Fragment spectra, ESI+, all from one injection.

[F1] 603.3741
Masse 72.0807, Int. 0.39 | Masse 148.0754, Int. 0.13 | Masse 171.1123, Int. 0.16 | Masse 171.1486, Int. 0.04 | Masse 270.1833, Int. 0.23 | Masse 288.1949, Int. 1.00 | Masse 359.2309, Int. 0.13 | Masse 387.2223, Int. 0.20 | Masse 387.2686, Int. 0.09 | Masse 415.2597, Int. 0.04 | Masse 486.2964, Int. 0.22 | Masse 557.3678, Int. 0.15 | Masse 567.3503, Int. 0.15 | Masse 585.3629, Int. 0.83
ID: Mass differences fit H2O to 585.3629, 2 H2O to 567.3503, CH2O2 to 557.3678. Small ions: 72.0807 C4H10N+. Ranked ion formulas (unconfirmed): C32H51N4O7+ (score 0.36, explains 98%). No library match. Retention time: 255 s.

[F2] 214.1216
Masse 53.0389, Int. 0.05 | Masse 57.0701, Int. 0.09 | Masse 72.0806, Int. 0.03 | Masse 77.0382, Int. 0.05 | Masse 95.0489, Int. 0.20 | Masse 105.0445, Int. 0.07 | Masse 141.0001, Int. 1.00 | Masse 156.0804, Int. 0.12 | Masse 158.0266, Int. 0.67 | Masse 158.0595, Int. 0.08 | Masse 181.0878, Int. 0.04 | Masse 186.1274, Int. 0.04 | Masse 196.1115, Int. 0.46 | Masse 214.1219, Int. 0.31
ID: Mass differences fit H2O to 196.1115. Small ions: 156.0804 C11H10N+, 57.0701 C4H9+, 53.0389 C4H5+. No confident formula. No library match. Retention time: 258 s.

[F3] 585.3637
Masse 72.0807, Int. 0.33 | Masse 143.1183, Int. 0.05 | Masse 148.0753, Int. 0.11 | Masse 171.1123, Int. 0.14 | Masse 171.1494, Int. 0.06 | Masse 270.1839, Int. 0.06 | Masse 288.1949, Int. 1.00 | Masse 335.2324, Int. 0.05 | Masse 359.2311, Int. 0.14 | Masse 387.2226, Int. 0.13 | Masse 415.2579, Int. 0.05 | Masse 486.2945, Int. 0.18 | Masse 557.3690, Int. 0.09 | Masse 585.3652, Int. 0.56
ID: Best ion formula, uncertain: C32H49N4O6+. Estimated probability 0.50. Retention time: 287 s.
Fragment ions: 72.0807 C4H10N+; 143.1183 C7H15N2O+; 148.0753 C9H10NO+; 171.1123 C8H15N2O2+; 171.1494 C9H19N2O+; 270.1839 C18H24NO+; 288.1949 C18H26NO2+; 335.2324 C19H31N2O3+; 359.2311 C21H31N2O3+; 387.2226 C17H31N4O6+; 415.2579 C24H35N2O4+; 486.2945 C27H40N3O5+ loss of C5H9NO; 557.3690 C31H49N4O5+ loss of CO; 585.3652 precursor

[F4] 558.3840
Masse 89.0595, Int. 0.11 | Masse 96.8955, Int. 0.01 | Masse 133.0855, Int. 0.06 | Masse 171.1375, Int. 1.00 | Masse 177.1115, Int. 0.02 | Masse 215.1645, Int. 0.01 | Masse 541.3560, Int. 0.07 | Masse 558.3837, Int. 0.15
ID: [M+NH4]+ of C26H52O11, probably CCCCCCCC(=O)OCCOCCOCCOCCOCCOCCOCCOCCOCCO. Estimated probability 0.74. Retention time: 297 s.
Fragment ions: 89.0595 C4H9O2+ (piece *CCOCCO); 133.0855 C6H13O3+ (piece *CCOCCOCCO); 171.1375 C10H19O2+ (piece *CCOC(=O)CCCCCCC); 541.3560 C26H53O11+ loss of NH3; 558.3837 precursor
Structure candidates for C26H52O11 [M+NH4]+, most likely first: CCCCCCCC(=O)OCCOCCOCCOCCOCCOCCOCCOCCOCCO: 74%; CCCCC(CC)C(=O)OCCOCCOCCOCCOCCOCCOCCOCCOCCO: 5%; none of these: 21%

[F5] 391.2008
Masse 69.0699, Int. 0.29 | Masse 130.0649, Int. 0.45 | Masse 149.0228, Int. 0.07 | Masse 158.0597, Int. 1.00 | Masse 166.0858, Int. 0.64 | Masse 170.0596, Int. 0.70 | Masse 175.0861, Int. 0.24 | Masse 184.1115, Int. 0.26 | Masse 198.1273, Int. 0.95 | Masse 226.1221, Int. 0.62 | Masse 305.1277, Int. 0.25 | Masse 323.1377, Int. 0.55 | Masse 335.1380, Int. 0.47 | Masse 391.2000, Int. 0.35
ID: Best ion formula, uncertain: C24H27N2O3+. Estimated probability 0.63. Retention time: 305 s.
Fragment ions: 69.0699 C5H9+; 130.0649 C9H8N+; 149.0228 C8H5O3+; 158.0597 C10H8NO+; 166.0858 C9H12NO2+; 170.0596 C11H8NO+; 175.0861 C10H11N2O+; 184.1115 C13H14N+; 198.1273 C14H16N+; 226.1221 C15H16NO+; 305.1277 C19H17N2O2+ loss of C5H10O; 323.1377 C19H19N2O3+ loss of C5H8; 335.1380 C20H19N2O3+ loss of C4H8; 391.2000 precursor
Structure candidates for C24H26N2O3 [M+H]+, most likely first: CCOC(=O)c1ccc(NC(c2ccc3cccnc3c2O)C2CCCC2)cc1: 12%; CCOc1ccc(N2C(=O)CC(C=C3N(C)c4ccccc4C3(C)C)C2=O)cc1: 6%; none of these: 82%

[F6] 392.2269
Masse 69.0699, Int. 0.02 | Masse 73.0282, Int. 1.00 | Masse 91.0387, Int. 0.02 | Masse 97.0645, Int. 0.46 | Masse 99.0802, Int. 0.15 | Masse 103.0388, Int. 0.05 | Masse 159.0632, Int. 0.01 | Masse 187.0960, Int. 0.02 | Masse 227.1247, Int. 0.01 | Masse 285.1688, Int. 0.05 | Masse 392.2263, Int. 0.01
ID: Ranked ion formulas (unconfirmed): C18H34NO8+ (score 0.65, explains 93%). If right, neutral C18H30O8, [M+NH4]+. If C18H34NO8+: fragments: 285.1688 C15H25O5+, 103.0388 C4H7O3+, 99.0802 C6H11O+, 97.0645 C6H9O+, 73.0282 C3H5O2+. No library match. Retention time: 307 s.

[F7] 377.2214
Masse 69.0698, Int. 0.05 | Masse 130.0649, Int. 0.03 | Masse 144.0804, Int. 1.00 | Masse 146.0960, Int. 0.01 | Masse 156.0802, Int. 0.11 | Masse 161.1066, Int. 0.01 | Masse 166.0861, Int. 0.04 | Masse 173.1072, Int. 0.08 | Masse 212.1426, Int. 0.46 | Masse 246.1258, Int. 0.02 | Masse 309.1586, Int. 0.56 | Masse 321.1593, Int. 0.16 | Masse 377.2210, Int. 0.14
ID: C24H29N2O2+; most likely C24H28N2O2 as [M+H]+. No structure assigned. Estimated probability 0.78. Retention time: 309 s.
Fragment ions: 69.0698 C5H9+; 144.0804 C10H10N+; 156.0802 C11H10N+; 173.1072 C11H13N2+; 212.1426 C15H18N+; 309.1586 C19H21N2O2+ loss of C5H8; 321.1593 C20H21N2O2+ loss of C4H8; 377.2210 precursor

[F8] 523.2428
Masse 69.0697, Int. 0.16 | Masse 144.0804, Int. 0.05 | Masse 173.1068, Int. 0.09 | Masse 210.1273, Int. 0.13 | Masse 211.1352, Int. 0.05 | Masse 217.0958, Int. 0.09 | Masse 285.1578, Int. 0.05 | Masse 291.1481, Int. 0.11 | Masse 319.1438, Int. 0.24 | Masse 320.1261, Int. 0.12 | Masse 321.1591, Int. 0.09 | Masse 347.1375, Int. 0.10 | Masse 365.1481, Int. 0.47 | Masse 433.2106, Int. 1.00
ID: Best ion formula, uncertain: C29H35N2O7+. Estimated probability 0.58. Retention time: 311 s.
Fragment ions: 69.0697 C5H9+; 144.0804 C10H10N+; 173.1068 C11H13N2+; 210.1273 C15H16N+; 217.0958 C12H13N2O2+; 285.1578 C17H21N2O2+; 291.1481 C19H19N2O+; 319.1438 C20H19N2O2+; 320.1261 C20H18NO3+; 321.1591 C20H21N2O2+; 347.1375 C21H19N2O3+; 365.1481 C21H21N2O4+; 433.2106 C26H29N2O4+ loss of C3H6O3

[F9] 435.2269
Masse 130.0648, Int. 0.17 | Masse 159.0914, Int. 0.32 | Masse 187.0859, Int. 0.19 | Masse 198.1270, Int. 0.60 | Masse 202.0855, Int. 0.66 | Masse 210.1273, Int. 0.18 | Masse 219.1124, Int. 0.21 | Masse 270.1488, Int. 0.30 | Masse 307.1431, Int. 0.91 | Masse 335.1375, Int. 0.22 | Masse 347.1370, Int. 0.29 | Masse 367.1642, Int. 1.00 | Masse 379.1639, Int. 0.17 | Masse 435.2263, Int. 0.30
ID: C26H31N2O4+; most likely C26H30N2O4 as [M+H]+. No structure assigned. Estimated probability 0.78. Retention time: 314 s.
Fragment ions: 130.0648 C9H8N+; 159.0914 C10H11N2+; 187.0859 C11H11N2O+; 198.1270 C14H16N+; 202.0855 C12H12NO2+; 210.1273 C15H16N+; 219.1124 C12H15N2O2+; 270.1488 C17H20NO2+; 307.1431 C19H19N2O2+; 335.1375 C20H19N2O3+; 347.1370 C21H19N2O3+ loss of C5H12O; 367.1642 C21H23N2O4+ loss of C5H8; 379.1639 C22H23N2O4+ loss of C4H8; 435.2263 precursor
Structure candidates for C26H30N2O4 [M+H]+, most likely first: Mibetazrtine A, COC(=O)C(Cc1cn(CC=C(C)C)c2ccccc12)NC(=O)C(O)Cc1ccccc1: 12%; C=CC(C)(C)c1[nH]c2ccccc2c1CC(NC(=O)C(O)Cc1ccccc1)C(=O)OC (in silico): 5%; none of these: 83%

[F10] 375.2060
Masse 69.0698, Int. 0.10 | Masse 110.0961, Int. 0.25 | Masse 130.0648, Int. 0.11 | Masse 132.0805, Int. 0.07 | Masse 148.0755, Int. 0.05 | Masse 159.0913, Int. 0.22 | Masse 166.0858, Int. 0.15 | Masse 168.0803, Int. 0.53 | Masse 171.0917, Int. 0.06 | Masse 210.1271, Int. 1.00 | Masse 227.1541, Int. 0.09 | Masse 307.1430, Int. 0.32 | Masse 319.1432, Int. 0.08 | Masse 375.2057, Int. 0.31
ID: C24H27N2O2+; most likely C24H26N2O2 as [M+H]+. No structure assigned. Estimated probability 0.82. Retention time: 334 s.
Fragment ions: 69.0698 C5H9+; 110.0961 C7H12N+; 130.0648 C9H8N+; 132.0805 C9H10N+; 148.0755 C9H10NO+; 159.0913 C10H11N2+; 166.0858 C9H12NO2+; 168.0803 C12H10N+; 171.0917 C11H11N2+; 210.1271 C15H16N+; 227.1541 C15H19N2+; 307.1430 C19H19N2O2+ loss of C5H8; 319.1432 C20H19N2O2+ loss of C4H8; 375.2057 precursor

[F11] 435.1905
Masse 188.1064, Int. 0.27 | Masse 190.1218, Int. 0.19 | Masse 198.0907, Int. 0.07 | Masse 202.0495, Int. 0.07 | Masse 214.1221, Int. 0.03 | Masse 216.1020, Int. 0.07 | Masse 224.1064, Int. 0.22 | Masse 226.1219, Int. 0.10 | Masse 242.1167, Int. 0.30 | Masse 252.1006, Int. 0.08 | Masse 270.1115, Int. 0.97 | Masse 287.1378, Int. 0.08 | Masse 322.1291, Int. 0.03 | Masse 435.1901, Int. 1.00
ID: Best ion formula, uncertain: C25H27N2O5+. Estimated probability 0.84. Retention time: 344 s.
Fragment ions: 188.1064 C12H14NO+; 190.1218 C12H16NO+; 198.0907 C13H12NO+; 202.0495 C11H8NO3+; 216.1020 C13H14NO2+; 224.1064 C15H14NO+; 226.1219 C15H16NO+; 242.1167 C15H16NO2+; 252.1006 C16H14NO2+; 270.1115 C16H16NO3+; 287.1378 C16H19N2O3+; 435.1901 precursor

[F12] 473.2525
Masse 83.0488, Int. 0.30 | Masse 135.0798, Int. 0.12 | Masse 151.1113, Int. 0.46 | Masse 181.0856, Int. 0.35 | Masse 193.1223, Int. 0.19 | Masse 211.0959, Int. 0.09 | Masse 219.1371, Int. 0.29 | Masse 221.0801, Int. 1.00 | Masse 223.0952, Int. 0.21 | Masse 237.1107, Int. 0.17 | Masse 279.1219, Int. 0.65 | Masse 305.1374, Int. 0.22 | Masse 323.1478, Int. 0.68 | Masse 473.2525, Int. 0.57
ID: Best ion formula, uncertain: C27H37O7+. Estimated probability 0.64. Retention time: 348 s.
Fragment ions: 83.0488 C5H7O+; 135.0798 C9H11O+; 151.1113 C10H15O+; 181.0856 C10H13O3+; 193.1223 C12H17O2+; 211.0959 C11H15O4+; 219.1371 C14H19O2+; 221.0801 C12H13O4+; 223.0952 C12H15O4+; 237.1107 C13H17O4+; 279.1219 C15H19O5+; 305.1374 C17H21O5+; 323.1478 C17H23O6+; 473.2525 precursor

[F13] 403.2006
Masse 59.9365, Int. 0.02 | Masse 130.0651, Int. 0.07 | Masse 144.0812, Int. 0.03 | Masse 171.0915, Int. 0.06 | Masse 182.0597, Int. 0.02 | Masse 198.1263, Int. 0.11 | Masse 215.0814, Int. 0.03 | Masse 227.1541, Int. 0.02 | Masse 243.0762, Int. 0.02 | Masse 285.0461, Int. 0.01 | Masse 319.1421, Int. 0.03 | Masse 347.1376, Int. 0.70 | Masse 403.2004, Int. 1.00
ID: Mass differences fit C4H8 to 347.1376. Small ions: 130.0651 C9H8N+. Ranked ion formulas (unconfirmed): C25H27N2O3+ (score 0.48, explains 91%). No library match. Retention time: 381 s.

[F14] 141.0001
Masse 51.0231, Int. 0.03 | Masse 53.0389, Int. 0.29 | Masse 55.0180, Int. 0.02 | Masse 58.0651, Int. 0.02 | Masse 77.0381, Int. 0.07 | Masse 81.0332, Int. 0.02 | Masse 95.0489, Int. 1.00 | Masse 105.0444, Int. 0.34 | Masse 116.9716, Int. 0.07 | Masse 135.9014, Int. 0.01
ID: The ion is C6H5O2S+. Some main peaks are unassigned, so the spectrum may be mixed. Retention time: 416 s.

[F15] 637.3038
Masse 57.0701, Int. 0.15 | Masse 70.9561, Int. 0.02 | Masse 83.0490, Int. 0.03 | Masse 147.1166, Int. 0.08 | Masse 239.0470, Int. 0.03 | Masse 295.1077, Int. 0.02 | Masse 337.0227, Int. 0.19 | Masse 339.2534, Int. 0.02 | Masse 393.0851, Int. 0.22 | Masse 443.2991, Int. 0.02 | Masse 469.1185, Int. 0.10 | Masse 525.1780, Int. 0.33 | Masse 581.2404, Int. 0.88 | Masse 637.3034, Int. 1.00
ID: Best ion formula, uncertain: C33H51O8P2+. Likely class: Organic phosphoric acids and derivatives. Estimated probability 0.77. Retention time: 460 s.
Fragment ions: 57.0701 C4H9+; 147.1166 C11H15+; 393.0851 C15H23O8P2+; 469.1185 C21H27O8P2+; 525.1780 C25H35O8P2+; 581.2404 C29H43O8P2+ loss of C4H8; 637.3034 precursor

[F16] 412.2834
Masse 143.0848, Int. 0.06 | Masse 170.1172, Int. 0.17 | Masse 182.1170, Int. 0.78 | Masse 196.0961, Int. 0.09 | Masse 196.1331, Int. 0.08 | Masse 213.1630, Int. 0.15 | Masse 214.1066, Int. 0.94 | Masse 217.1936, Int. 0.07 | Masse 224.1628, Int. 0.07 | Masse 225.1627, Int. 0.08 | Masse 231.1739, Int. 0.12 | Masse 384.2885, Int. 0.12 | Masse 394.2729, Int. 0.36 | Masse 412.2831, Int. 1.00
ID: The ion is C26H38NO3+. Likely class: Prenol lipids. Estimated probability 0.99. Retention time: 476 s.
Fragment ions: 143.0848 C11H11+; 170.1172 C9H16NO2+; 182.1170 C10H16NO2+; 196.0961 C10H14NO3+; 196.1331 C11H18NO2+; 213.1630 C16H21+; 217.1936 C16H25+; 224.1628 C13H22NO2+; 225.1627 C17H21+; 231.1739 C16H23O+; 384.2885 C25H38NO2+ loss of CO; 394.2729 C26H36NO2+ loss of H2O; 412.2831 precursor

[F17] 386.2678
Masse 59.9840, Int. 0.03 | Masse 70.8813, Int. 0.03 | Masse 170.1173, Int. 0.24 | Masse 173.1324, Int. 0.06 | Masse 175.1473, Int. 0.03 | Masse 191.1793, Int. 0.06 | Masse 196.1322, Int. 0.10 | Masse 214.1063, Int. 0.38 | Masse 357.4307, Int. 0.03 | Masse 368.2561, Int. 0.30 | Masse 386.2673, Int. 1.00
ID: C24H36NO3+; most likely C24H35NO3 as [M+H]+. No structure assigned. Estimated probability 0.88. Retention time: 477 s.
Fragment ions: 170.1173 C9H16NO2+; 173.1324 C13H17+; 175.1473 C13H19+; 191.1793 C14H23+; 196.1322 C11H18NO2+; 368.2561 C24H34NO2+ loss of H2O; 386.2673 precursor

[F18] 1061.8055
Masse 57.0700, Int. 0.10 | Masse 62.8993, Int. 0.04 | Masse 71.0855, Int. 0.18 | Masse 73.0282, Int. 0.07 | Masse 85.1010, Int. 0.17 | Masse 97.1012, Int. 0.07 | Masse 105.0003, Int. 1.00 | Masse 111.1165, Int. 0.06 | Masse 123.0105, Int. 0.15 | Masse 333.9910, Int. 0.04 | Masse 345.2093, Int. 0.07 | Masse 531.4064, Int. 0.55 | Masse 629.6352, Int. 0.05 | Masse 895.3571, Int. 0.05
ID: Best ion formula, uncertain: C60H117O10S2+. Likely class: Carboxylic acids and derivatives. Estimated probability 0.75. Retention time: 572 s.
Fragment ions: 57.0700 C4H9+; 71.0855 C5H11+; 73.0282 C3H5O2+; 85.1010 C6H13+; 97.1012 C7H13+; 105.0003 C3H5O2S+; 111.1165 C8H15+; 123.0105 C3H7O3S+; 345.2093 C18H33O4S+

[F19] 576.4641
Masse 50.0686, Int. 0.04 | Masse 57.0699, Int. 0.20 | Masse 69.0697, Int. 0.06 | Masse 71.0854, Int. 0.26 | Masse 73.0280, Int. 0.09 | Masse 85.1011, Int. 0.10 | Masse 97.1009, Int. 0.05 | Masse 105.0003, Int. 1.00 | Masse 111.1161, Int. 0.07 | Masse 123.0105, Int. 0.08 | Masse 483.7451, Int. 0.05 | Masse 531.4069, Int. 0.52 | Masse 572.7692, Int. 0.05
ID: C32H66NO5S+; most likely C32H62O5S as [M+NH4]+. No structure assigned. Likely class: Carboxylic acids and derivatives. Estimated probability 0.86. Retention time: 576 s.
Fragment ions: 57.0699 C4H9+; 69.0697 C5H9+; 71.0854 C5H11+; 73.0280 C3H5O2+; 85.1011 C6H13+; 97.1009 C7H13+; 105.0003 C3H5O2S+; 111.1161 C8H15+; 123.0105 C3H7O3S+; 531.4069 C30H59O5S+ loss of C2H7N
Structure candidates for C32H62O5S [M+NH4]+, most likely first: CCCCCCCCCCCCCOC(=O)CC[S+]([O-])CCC(=O)OCCCCCCCCCCCCC (in silico): 14%; CCCCCCCCCCCCCCOC(=O)CC[S+]([O-])CCC(=O)OCCCCCCCCCCCC (in silico): 3%; CCCCCCCCCCCCOC(=O)CCSCCC(=O)OCCCCCCCCCCCCCCO (in silico): 3%; none of these: 80%

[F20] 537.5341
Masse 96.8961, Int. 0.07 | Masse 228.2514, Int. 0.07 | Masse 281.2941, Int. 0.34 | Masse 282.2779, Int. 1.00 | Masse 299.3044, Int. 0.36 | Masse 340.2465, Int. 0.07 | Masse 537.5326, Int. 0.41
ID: Likely N-[2-(hexadecanoylamino)ethyl]hexadecanamide, CCCCCCCCCCCCCCCC(=O)NCCNC(=O)CCCCCCCCCCCCCCC or a close isomer (C34H68N2O2, [M+H]+). Likely class: Fatty Acyls. Estimated probability 0.72. Retention time: 582 s.
Fragment ions: 281.2941 C18H37N2+; 282.2779 C18H36NO+; 299.3044 C18H39N2O+; 537.5326 precursor
Structure candidates for C34H68N2O2 [M+H]+, most likely first: N-[2-(hexadecanoylamino)ethyl]hexadecanamide, CCCCCCCCCCCCCCCC(=O)NCCNC(=O)CCCCCCCCCCCCCCC: 72%; 2-hexyl-N-[2-(2-hexyldecanoylamino)ethyl]decanamide, CCCCCCCCC(CCCCCC)C(=O)NCCNC(=O)C(CCCCCC)CCCCCCCC: 4%; none of these: 24%

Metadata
Source: Aspergillus sp.
MS platform: LTQ Orbitrap XL
Strain: MEXU 27854
Genome: JAGMTT000000000
Data set: Acapulco Bay Aspergillus sp ACA9 for publication
